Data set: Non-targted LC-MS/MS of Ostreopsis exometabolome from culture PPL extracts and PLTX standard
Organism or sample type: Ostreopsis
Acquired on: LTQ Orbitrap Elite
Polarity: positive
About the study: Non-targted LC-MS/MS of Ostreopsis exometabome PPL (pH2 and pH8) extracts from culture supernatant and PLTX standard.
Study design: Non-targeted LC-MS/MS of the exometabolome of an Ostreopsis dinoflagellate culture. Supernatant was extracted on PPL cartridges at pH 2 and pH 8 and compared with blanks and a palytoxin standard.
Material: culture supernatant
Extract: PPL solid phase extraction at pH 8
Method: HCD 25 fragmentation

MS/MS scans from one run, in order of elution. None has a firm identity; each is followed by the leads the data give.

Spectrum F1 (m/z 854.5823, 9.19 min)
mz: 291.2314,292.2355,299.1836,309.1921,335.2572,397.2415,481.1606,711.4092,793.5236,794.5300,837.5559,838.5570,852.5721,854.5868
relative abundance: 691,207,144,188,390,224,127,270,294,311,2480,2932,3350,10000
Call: Ion formula probably C43H84NO15+. This scan alone may not settle the call.

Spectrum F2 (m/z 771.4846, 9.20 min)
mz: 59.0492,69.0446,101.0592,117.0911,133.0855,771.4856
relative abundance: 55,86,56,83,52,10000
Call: Ion formula C39H72NaO13+; adduct and structure open. This ion alone may not settle the call. (p = 0.91).
Annotated peaks: 771.4856 = C39H72NaO13+ precursor; 117.0911 = C6H13O2+; 101.0592 = C5H9O2+; 59.0492 = C3H7O+

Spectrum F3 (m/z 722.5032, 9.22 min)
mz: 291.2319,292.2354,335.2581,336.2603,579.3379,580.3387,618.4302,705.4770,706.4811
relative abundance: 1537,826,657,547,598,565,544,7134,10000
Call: Likely formula C37H68O12 ([M+NH4]+, ion C37H72NO12+).

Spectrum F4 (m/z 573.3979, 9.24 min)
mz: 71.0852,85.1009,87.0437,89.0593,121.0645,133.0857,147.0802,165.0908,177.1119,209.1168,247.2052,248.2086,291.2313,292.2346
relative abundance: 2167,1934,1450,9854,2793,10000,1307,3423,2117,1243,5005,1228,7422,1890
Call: [M+H]+ of C31H56O9; a weak lead is CCCCCCCCCc1ccc(OCCOCCOCCOCCOCCOCCOCCOCCO)cc1 or something close to it. Likely class: Phenol ethers. (p = 0.52).
Annotated peaks: 291.2313 = C19H31O2+; 247.2052 = C17H27O+; 209.1168 = C12H17O3+; 165.0908 = C10H13O2+; 147.0802 = C10H11O+; 121.0645 = C8H9O+; 87.0437 = C4H7O2+; 85.1009 = C6H13+; 71.0852 = C5H11+
Structure candidates for C31H56O9 [M+H]+, most likely first: 0.25 CCCCCCCCCc1ccc(OCCOCCOCCOCCOCCOCCOCCOCCO)cc1; 0.06 CCCCCCC(C)(C)c1ccc(OCCOCCOCCOCCOCCOCCOCCOCCO)cc1; 0.03 CCC(C)CCC(CC)c1ccc(OCCOCCOCCOCCOCCOCCOCCOCCO)cc1; 0.66 not listed

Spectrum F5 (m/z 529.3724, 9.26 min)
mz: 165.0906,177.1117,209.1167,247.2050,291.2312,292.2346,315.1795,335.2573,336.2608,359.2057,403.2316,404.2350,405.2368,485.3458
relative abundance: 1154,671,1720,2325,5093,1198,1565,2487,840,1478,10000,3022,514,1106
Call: Ion formula probably C29H53O8+. (p = 0.62).
Annotated peaks: 485.3458 = C27H49O7+ (C2H4O lost); 403.2316 = C20H35O8+ (C9H18 lost); 359.2057 = C18H31O7+ (C11H22O lost); 335.2573 = C21H35O3+ (C8H18O5 lost); 315.1795 = C16H27O6+; 291.2312 = C19H31O2+; 247.2050 = C17H27O+; 209.1167 = C12H17O3+; 165.0906 = C10H13O2+
Structure candidates for C29H52O8 [M+H]+, most likely first: 0.10 CCCCCCC(C)(C)c1ccc(OCCOCCOCCOCCOCCOCCOCCO)cc1; 0.07 CCCCCCCCCc1ccc(OCCOCCOCCOCCOCCOCCOCCO)cc1; 0.83 not listed

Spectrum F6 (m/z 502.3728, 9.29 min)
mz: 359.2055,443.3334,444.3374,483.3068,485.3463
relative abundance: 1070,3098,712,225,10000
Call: [M+NH4]+ of C27H48O7; a weak lead is CCCCCCCCCc1ccc(OCCOCCOCCOCCOCCOCCO)cc1 or something close to it. Likely class: Benzene and substituted derivatives. This scan alone may not settle the call. (p = 0.50).
Annotated peaks: 485.3463 = C27H49O7+ (NH3 lost); 359.2055 = C18H31O7+ (C9H21N lost)
Structure candidates for C27H48O7 [M+NH4]+, most likely first: 0.19 CCCCCCC(C)(C)c1ccc(OCCOCCOCCOCCOCCOCCO)cc1; 0.12 CCCCCCCCCc1ccc(OCCOCCOCCOCCOCCOCCO)cc1; 0.69 not listed

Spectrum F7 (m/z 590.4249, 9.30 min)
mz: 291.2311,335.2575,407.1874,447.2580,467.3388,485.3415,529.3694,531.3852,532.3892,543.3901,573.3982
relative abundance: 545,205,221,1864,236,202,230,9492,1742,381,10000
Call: [M+NH4]+ of C31H56O9; a weak lead is CCCCCCCCCc1ccc(OCCOCCOCCOCCOCCOCCOCCOCCO)cc1 or something close to it. Likely class: Phenol ethers. This scan alone may not settle the call. (p = 0.51).
Annotated peaks: 573.3982 = C31H57O9+ (NH3 lost); 447.2580 = C22H39O9+ (C9H21N lost); 291.2311 = C19H31O2+
Structure candidates for C31H56O9 [M+NH4]+, most likely first: 0.27 CCCCCCCCCc1ccc(OCCOCCOCCOCCOCCOCCOCCOCCO)cc1; 0.18 CCCCCCC(C)(C)c1ccc(OCCOCCOCCOCCOCCOCCOCCOCCO)cc1; 0.55 not listed

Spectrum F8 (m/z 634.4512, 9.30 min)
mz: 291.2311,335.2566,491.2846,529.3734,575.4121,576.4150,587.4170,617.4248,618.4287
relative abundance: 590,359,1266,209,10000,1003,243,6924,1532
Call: [M+NH4]+ of C33H60O10; probably Nonoxynol-9, CCCCCCCCCc1ccc(OCCOCCOCCOCCOCCOCCOCCOCCOCCO)cc1 or a near isomer. This scan alone may not settle the call. (p = 0.88).
Annotated peaks: 617.4248 = C33H61O10+ (NH3 lost); 575.4121 = C31H59O9+ (C2H5NO lost); 491.2846 = C24H43O10+ (C9H21N lost); 291.2311 = C19H31O2+
Structure candidates for C33H60O10 [M+NH4]+, most likely first: 0.44 Nonoxynol-9, CCCCCCCCCc1ccc(OCCOCCOCCOCCOCCOCCOCCOCCOCCO)cc1; 0.06 CCCCCCC(C)(C)c1ccc(OCCOCCOCCOCCOCCOCCOCCOCCOCCO)cc1; 0.05 CCC(C)CC(C)(CC)c1ccc(OCCOCCOCCOCCOCCOCCOCCOCCOCCO)cc1; 0.05 CCC(C)CCC(CC)c1ccc(OCCOCCOCCOCCOCCOCCOCCOCCOCCO)cc1; 0.40 not listed

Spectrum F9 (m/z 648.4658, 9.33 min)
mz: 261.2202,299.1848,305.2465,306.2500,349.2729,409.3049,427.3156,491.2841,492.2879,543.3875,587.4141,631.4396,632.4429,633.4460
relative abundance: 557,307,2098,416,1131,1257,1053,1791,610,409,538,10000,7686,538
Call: Likely formula C34H62O10 ([M+NH4]+, ion C34H66NO10+). (p = 0.81).
Annotated peaks: 631.4396 = C34H63O10+ (NH3 lost); 587.4141 = C32H59O9+ (C2H7NO lost); 543.3875 = C30H55O8+ (C4H11NO2 lost); 491.2841 = C24H43O10+ (C10H23N lost); 349.2729 = C22H37O3+; 305.2465 = C20H33O2+; 261.2202 = C18H29O+
Structure candidates for C34H62O10 [M+NH4]+, most likely first: 0.16 CCCCCCCCCCc1ccc(OCCOCCOCCOCCOCCOCCOCCOCCOCCO)cc1 (in silico); 0.07 CCC(C)(C)c1ccc(OCCOCCOCCOCCOCCOCCOCCOCCOCCO)c(C(C)(C)CC)c1; 0.77 not listed

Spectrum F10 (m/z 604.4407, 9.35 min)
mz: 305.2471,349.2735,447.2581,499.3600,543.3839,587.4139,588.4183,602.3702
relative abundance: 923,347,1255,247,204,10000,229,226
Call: Likely formula C32H58O9 ([M+NH4]+, ion C32H62NO9+). This scan alone may not settle the call. (p = 0.86).
Annotated peaks: 587.4139 = C32H59O9+ (NH3 lost); 447.2581 = C22H39O9+ (C10H23N lost); 305.2471 = C20H33O2+

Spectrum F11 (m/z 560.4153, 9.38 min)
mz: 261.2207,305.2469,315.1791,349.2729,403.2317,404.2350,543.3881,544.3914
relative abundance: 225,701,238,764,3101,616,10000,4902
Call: Likely formula C30H54O8 ([M+NH4]+, ion C30H58NO8+). (p = 0.78).
Annotated peaks: 543.3881 = C30H55O8+ (NH3 lost); 403.2317 = C20H35O8+ (C10H23N lost); 305.2469 = C20H33O2+

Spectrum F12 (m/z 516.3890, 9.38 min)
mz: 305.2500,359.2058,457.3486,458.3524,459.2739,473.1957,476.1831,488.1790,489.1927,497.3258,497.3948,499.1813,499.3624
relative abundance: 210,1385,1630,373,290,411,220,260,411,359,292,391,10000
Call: [M+NH4]+ of C28H50O7; a weak lead is CCCCCCCCCCc1ccc(OCCOCCOCCOCCOCCOCCO)cc1 or something close to it. This scan alone may not settle the call. (p = 0.52).
Annotated peaks: 499.3624 = C28H51O7+ (NH3 lost); 359.2058 = C18H31O7+ (C10H23N lost)
Structure candidates for C28H50O7 [M+NH4]+, most likely first: 0.27 CCCCCCCCCCc1ccc(OCCOCCOCCOCCOCCOCCO)cc1; 0.03 CCCCCCCC(C)(C)c1ccc(OCCOCCOCCOCCOCCOCCO)cc1 (in silico); 0.70 not listed

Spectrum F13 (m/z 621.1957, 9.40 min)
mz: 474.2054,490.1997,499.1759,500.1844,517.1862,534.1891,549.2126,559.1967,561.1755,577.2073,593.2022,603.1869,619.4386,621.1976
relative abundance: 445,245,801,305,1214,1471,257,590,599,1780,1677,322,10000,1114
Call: Precursor loses CO to 593.2022, CO2 to 577.2073.

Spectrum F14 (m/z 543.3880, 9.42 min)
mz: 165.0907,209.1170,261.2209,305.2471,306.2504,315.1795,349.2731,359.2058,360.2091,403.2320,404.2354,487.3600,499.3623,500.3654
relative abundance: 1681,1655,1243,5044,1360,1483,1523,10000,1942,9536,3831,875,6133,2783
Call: Likely formula C30H54O8 ([M+H]+, ion C30H55O8+). This scan alone may not settle the call. (p = 0.90).
Annotated peaks: 499.3623 = C28H51O7+ (C2H4O lost); 487.3600 = C27H51O7+ (C3H4O lost); 403.2320 = C20H35O8+ (C10H20 lost); 359.2058 = C18H31O7+ (C12H24O lost); 349.2731 = C22H37O3+ (C8H18O5 lost); 315.1795 = C16H27O6+; 305.2471 = C20H33O2+; 261.2209 = C18H29O+; 209.1170 = C12H17O3+; 165.0907 = C10H13O2+

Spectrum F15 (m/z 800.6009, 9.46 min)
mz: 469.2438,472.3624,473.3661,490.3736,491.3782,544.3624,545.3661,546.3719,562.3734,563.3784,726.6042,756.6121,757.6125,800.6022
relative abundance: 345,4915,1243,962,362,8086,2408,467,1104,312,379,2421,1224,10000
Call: Ion formula probably C48H82NO8+.
Annotated peaks: 800.6022 = C48H82NO8+ precursor; 756.6121 = C47H82NO6+ (CO2 lost); 726.6042 = C46H80NO5+ (C2H2O3 lost); 562.3734 = C32H52NO7+; 544.3624 = C32H50NO6+; 490.3736 = C26H52NO7+; 472.3624 = C26H50NO6+

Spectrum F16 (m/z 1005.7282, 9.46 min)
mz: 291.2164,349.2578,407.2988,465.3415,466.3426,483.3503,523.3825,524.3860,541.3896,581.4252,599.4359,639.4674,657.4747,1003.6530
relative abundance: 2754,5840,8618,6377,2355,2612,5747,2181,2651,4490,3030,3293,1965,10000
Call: Likely formula C51H104O18 ([M+H]+, ion C51H105O18+). Likely class: Organooxygen compounds. This scan alone may not settle the call. (p = 0.82).
Annotated peaks: 657.4747 = C33H69O12+; 639.4674 = C33H67O11+; 599.4359 = C30H63O11+; 581.4252 = C30H61O10+; 483.3503 = C24H51O9+; 465.3415 = C24H49O8+; 407.2988 = C21H43O7+; 349.2578 = C18H37O6+; 291.2164 = C15H31O5+
Structure candidates for C51H104O18 [M+H]+, most likely first: 0.37 CC(O)COC(C)COC(C)COC(C)COC(C)COC(C)COC(C)COC(C)COC(C)COC(C)COC(C)COC(C)COC(C)COC(C)COC(C)COC(C)COC(C)CO; 0.63 not listed

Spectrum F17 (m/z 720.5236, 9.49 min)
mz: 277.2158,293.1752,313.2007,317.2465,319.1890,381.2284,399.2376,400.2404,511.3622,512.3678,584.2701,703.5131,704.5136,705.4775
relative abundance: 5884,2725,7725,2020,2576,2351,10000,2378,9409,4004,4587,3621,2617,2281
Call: Ion formula C38H74NO11+; adduct and structure open. This scan alone may not settle the call.

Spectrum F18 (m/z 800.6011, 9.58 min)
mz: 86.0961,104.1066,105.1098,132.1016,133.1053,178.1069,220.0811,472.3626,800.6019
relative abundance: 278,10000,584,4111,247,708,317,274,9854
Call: Ion formula probably C48H82NO8+.
Annotated peaks: 800.6019 = C48H82NO8+ precursor; 178.1069 = C7H16NO4+; 132.1016 = C6H14NO2+; 104.1066 = C5H14NO+

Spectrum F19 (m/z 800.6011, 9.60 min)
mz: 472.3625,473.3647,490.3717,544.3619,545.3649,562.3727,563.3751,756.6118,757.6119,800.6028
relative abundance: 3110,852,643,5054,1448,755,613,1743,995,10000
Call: Ion formula probably C48H82NO8+.
Annotated peaks: 800.6028 = C48H82NO8+ precursor; 756.6118 = C47H82NO6+ (CO2 lost); 562.3727 = C32H52NO7+; 544.3619 = C32H50NO6+; 490.3717 = C26H52NO7+; 472.3625 = C26H50NO6+

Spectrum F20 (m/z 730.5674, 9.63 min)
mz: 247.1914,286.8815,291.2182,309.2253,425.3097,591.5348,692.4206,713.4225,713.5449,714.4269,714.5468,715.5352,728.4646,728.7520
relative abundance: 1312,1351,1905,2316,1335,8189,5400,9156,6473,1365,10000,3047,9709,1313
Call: Ion formula probably C37H80NO12+. This scan alone may not settle the call.

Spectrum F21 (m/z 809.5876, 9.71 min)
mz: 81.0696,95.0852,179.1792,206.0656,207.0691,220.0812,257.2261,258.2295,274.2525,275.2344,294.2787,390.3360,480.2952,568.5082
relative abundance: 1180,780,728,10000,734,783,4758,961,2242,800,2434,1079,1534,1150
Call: Small ions: 95.0852 C7H11+, 81.0696 C6H9+.

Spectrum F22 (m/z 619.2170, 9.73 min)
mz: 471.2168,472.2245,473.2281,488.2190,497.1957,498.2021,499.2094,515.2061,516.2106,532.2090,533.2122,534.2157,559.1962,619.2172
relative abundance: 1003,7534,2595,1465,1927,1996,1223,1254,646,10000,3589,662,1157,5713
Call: Ion formula probably C35H31N4O7+. (p = 0.51).
Annotated peaks: 619.2172 = C35H31N4O7+ precursor; 559.1962 = C33H27N4O5+ (C2H4O2 lost); 498.2021 = C29H28N3O5+ (C6H3NO2 lost)

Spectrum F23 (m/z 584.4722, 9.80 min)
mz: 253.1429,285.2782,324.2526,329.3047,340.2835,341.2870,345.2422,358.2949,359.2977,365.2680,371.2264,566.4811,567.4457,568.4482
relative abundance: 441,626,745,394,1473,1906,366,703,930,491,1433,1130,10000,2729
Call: [M+NH4]+ of C30H62O9; a weak lead is CCCCCCCCCCCCCCOCCOCCOCCOCCOCCOCCOCCOCCO or something close to it. This scan alone may not settle the call. (p = 0.59).
Annotated peaks: 567.4457 = C30H63O9+ (NH3 lost); 371.2264 = C16H35O9+; 285.2782 = C18H37O2+; 253.1429 = C14H21O4+
Structure candidates for C30H62O9 [M+NH4]+, most likely first: 0.59 CCCCCCCCCCCCCCOCCOCCOCCOCCOCCOCCOCCOCCO; 0.41 not listed

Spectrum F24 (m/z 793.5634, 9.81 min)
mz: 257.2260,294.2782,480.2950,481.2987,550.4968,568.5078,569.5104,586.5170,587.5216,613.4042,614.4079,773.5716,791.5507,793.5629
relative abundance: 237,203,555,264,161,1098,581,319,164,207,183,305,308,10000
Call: Ion formula probably C40H82NaO13+. This ion alone may not settle the call.

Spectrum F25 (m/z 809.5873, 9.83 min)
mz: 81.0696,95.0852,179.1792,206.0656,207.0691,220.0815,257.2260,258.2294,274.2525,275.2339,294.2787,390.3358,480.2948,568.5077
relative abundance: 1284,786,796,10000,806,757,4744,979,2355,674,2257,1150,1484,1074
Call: Small ions: 95.0852 C7H11+, 81.0696 C6H9+.

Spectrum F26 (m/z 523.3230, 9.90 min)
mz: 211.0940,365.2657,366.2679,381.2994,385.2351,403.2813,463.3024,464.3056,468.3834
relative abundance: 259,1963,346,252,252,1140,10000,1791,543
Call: [M+Na]+ of C27H48O8; a weak lead is 2,3-diacetyloxypropyl 12-acetyloxyoctadecanoate, CCCCCCC(CCCCCCCCCCC(=O)OCC(COC(C)=O)OC(C)=O)OC(C)=O or something close to it. (p = 0.52).
Annotated peaks: 463.3024 = C25H44NaO6+ (C2H4O2 lost); 403.2813 = C23H40NaO4+ (C4H8O4 lost); 365.2657 = C20H38NaO4+ (C7H10O4 lost)
Structure candidates for C27H48O8 [M+Na]+, most likely first: 0.37 2,3-diacetyloxypropyl 12-acetyloxyoctadecanoate, CCCCCCC(CCCCCCCCCCC(=O)OCC(COC(C)=O)OC(C)=O)OC(C)=O; 0.07 1,3-diacetyloxypropan-2-yl 12-acetyloxyoctadecanoate, CCCCCCC(CCCCCCCCCCC(=O)OC(COC(C)=O)COC(C)=O)OC(C)=O; 0.06 CCCCCCCC(CCCCCCCCCC(=O)OCC(COC(C)=O)OC(C)=O)OC(C)=O; 0.03 2,3-diacetyloxypropyl 3-acetyloxyoctadecanoate, CCCCCCCCCCCCCCCC(CC(=O)OCC(COC(C)=O)OC(C)=O)OC(C)=O; 0.47 not listed

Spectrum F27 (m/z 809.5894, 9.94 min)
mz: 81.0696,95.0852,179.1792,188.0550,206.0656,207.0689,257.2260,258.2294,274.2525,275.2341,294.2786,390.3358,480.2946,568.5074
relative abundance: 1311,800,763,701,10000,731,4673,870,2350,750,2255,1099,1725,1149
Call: Small ions: 95.0852 C7H11+, 81.0696 C6H9+.

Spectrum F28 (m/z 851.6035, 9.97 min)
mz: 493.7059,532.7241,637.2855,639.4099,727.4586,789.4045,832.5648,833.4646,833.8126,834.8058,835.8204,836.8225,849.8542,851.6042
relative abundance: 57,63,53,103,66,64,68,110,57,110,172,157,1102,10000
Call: Ion formula probably C43H88NaO14+. This ion alone may not settle the call.

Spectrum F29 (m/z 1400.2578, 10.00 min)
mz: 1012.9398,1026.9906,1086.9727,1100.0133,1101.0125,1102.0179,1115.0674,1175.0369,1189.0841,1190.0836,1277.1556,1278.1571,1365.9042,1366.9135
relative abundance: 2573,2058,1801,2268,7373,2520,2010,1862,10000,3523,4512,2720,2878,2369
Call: Reads as siloxane background ion. This scan alone may not settle the call. (p = 0.93)
